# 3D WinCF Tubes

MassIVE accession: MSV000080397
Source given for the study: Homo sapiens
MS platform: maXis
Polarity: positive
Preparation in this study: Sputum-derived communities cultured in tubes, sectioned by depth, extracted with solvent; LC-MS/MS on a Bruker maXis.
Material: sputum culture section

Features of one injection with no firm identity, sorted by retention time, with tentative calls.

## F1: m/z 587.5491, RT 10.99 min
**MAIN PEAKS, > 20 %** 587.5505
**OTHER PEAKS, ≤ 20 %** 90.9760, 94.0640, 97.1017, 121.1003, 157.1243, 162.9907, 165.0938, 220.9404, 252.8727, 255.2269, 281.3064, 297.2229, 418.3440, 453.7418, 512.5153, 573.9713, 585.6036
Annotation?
Ion formula C36H72N2NaO2+; adduct and structure open. This ion alone may not settle the call.

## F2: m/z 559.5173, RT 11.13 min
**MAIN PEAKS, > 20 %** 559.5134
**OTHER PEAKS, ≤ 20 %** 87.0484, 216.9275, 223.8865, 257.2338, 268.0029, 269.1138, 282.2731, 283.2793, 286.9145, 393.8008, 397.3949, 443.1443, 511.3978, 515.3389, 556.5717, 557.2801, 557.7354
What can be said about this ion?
Ion formula C34H68N2NaO2+; adduct and structure open. This ion alone may not settle the call.

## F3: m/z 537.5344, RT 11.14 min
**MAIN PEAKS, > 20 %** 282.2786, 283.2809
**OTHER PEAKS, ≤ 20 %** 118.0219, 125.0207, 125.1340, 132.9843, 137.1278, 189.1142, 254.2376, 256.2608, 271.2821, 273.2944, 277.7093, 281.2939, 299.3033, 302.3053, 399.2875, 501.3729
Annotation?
[M+H]+ of C34H68N2O2; a weak lead is N-[2-(hexadecanoylamino)ethyl]hexadecanamide, CCCCCCCCCCCCCCCC(=O)NCCNC(=O)CCCCCCCCCCCCCCC or something close to it. Likely class: Fatty Acyls.
Fragment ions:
  299.3033 C18H39N2O+
  282.2786 C18H36NO+
  281.2939 C18H37N2+
Ranked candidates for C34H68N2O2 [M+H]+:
  65% N-[2-(hexadecanoylamino)ethyl]hexadecanamide, CCCCCCCCCCCCCCCC(=O)NCCNC(=O)CCCCCCCCCCCCCCC
  35% something else

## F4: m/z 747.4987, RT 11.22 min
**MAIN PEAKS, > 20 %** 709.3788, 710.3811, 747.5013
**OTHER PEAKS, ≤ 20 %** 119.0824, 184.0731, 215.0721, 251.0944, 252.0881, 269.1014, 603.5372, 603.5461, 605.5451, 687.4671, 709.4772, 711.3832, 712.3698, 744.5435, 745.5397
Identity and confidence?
Tentative composition C41H73NaO8P+. This ion alone may not settle the call. Much of the strong signal is not assigned to this ion.

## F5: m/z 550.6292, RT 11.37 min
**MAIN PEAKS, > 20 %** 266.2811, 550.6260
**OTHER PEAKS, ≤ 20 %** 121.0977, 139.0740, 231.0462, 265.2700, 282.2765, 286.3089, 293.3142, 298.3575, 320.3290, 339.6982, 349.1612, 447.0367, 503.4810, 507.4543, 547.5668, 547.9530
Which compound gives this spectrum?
Tentative composition C38H80N+. Much of the strong signal is not assigned to this ion.

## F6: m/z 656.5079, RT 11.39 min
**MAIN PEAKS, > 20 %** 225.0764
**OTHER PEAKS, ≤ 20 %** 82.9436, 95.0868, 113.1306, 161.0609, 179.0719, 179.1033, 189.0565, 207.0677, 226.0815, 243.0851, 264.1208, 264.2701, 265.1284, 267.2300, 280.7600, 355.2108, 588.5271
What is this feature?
Ion C37H70NO8+, likely [M+NH4]+ of C37H66O8; structure open. Likely class: Carboxylic acids and derivatives. This scan alone may not settle the call.
Fragment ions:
  355.2108 C19H31O6+
  267.2300 C17H31O2+
  265.1284 C11H21O7+
  264.1208 C14H18NO4+
  243.0851 C11H15O6+
  225.0764 C11H13O5+

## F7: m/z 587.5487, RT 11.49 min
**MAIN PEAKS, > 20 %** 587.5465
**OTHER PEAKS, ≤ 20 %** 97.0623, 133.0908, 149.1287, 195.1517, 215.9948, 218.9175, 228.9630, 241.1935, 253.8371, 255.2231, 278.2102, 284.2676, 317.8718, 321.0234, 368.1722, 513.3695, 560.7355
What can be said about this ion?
Tentative composition C36H72N2NaO2+. This ion alone may not settle the call.

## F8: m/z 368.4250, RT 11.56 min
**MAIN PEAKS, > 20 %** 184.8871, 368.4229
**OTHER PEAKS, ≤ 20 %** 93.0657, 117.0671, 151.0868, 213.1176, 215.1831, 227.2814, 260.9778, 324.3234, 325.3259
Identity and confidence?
Tentative composition C25H54N+.

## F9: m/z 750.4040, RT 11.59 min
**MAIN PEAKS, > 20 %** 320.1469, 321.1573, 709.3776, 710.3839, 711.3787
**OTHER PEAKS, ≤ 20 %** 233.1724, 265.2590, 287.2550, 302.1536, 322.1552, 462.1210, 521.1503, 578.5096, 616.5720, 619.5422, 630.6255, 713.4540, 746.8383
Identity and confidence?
Candidate ion formulas, none certain: C39H60NO13+ (score 0.12, explains 66%). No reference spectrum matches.

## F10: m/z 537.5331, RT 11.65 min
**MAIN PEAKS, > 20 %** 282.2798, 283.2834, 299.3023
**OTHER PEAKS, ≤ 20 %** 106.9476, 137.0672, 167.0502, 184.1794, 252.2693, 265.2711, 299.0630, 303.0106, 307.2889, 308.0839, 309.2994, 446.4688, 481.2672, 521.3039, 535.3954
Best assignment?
Tentative composition C34H69N2O2+.

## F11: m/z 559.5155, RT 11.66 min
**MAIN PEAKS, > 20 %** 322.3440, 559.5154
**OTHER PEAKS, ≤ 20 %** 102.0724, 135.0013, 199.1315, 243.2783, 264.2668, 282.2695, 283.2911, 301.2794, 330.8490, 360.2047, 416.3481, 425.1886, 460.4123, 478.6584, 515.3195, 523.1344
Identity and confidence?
Tentative composition C34H68N2NaO2+. This ion alone may not settle the call.

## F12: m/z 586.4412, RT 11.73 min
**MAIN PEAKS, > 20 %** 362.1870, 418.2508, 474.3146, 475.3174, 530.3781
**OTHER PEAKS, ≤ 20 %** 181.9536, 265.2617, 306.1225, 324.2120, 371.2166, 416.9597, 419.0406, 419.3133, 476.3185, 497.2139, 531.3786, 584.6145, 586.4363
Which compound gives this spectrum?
Tentative composition C38H56N3O2+. This scan alone may not settle the call.

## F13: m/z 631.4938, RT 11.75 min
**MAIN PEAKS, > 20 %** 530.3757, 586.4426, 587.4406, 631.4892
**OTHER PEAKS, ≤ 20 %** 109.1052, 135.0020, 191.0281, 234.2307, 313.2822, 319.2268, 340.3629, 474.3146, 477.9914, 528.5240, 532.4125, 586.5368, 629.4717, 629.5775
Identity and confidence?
Tentative composition C39H67O6+. This scan alone may not settle the call. Much of the strong signal is not assigned to this ion.

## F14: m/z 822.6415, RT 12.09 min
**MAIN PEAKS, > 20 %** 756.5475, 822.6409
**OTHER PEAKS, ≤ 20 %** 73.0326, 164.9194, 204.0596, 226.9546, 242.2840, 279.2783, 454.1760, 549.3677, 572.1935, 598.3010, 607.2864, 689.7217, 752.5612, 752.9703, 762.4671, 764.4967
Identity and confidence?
Ion formula C46H89NNaO9+; adduct and structure open. This ion alone may not settle the call. Much of the strong signal is not assigned to this ion.

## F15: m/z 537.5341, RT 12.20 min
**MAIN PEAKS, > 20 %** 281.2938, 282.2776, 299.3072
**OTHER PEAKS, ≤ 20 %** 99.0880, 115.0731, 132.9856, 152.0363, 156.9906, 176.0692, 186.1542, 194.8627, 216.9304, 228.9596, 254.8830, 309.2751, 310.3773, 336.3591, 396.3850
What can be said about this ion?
Tentative composition C34H69N2O2+. This scan alone may not settle the call.
Fragment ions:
  396.3850 C25H50NO2+
  336.3591 C23H46N+
  309.2751 C20H37O2+
  299.3072 C18H39N2O+
  282.2776 C18H36NO+
  281.2938 C18H37N2+
Ranked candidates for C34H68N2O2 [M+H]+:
  24% N-[2-(hexadecanoylamino)ethyl]hexadecanamide, CCCCCCCCCCCCCCCC(=O)NCCNC(=O)CCCCCCCCCCCCCCC
  76% something else

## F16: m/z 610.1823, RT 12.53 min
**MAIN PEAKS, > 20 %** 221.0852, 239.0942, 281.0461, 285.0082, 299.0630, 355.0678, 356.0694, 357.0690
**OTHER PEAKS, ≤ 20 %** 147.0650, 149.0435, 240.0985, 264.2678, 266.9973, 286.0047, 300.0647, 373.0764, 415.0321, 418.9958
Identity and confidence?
Likely siloxane background ion.

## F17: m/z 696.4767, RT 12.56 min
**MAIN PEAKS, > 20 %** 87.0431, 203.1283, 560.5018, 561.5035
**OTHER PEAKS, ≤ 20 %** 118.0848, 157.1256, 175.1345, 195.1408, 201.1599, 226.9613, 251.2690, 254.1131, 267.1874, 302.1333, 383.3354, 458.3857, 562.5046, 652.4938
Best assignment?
By mass alone: 118.0848 C5H12NO2+, 87.0431 C4H7O2+. Formula: undetermined. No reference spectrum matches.

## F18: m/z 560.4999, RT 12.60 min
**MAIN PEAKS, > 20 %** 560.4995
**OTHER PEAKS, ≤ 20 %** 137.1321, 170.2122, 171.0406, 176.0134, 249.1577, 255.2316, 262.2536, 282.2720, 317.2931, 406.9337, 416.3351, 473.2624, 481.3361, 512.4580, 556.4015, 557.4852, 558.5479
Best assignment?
Ion formula C34H67NNaO3+; adduct and structure open. This ion alone may not settle the call.

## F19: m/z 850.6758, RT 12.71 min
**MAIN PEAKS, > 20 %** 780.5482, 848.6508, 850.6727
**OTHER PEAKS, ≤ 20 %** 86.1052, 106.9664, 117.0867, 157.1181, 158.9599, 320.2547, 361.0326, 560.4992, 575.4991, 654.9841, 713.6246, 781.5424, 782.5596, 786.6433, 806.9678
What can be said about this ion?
Ion formula C48H93NNaO9+; adduct and structure open. This ion alone may not settle the call.

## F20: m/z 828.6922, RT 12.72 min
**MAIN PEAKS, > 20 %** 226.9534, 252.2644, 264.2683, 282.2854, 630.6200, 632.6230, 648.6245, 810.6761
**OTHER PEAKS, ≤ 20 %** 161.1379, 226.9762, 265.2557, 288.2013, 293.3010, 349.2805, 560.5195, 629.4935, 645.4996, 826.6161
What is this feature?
Probably HexCer 42:1;O3, C48H93NO9, as [M+H]+.
Fragment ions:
  810.6761 C48H92NO8+ loss of H2O
  648.6245 C42H82NO3+
  630.6200 C42H80NO2+
  629.4935 C36H69O8+
  560.5195 C33H70NO5+
  264.2683 C18H34N+

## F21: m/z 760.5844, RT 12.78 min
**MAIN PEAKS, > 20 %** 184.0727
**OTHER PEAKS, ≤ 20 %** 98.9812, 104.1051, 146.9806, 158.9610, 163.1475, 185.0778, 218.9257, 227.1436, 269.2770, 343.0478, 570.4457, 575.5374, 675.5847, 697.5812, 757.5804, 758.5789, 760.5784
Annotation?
Probably PC 34:1, C42H82NO8P, as [M+H]+.
Fragment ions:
  760.5784 C42H83NO8P+ precursor
  575.5374 C38H71O3+
  570.4457 C29H65NO7P+
  227.1436 C16H19O+
  163.1475 C12H19+

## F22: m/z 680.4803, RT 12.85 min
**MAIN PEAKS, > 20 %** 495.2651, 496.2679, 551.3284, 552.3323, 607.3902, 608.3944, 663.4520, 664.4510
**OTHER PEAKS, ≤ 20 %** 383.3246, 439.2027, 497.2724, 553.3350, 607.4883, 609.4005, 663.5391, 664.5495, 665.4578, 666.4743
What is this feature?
Tentative composition C42H67NO4P+. Likely class: Organic phosphoric acids and derivatives.
Fragment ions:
  664.4510 C41H63NO4P+ loss of CH4
  663.4520 C42H64O4P+ loss of NH3
  607.3902 C38H56O4P+ loss of C4H11N
  551.3284 C34H48O4P+
  495.2651 C30H40O4P+
  439.2027 C26H32O4P+
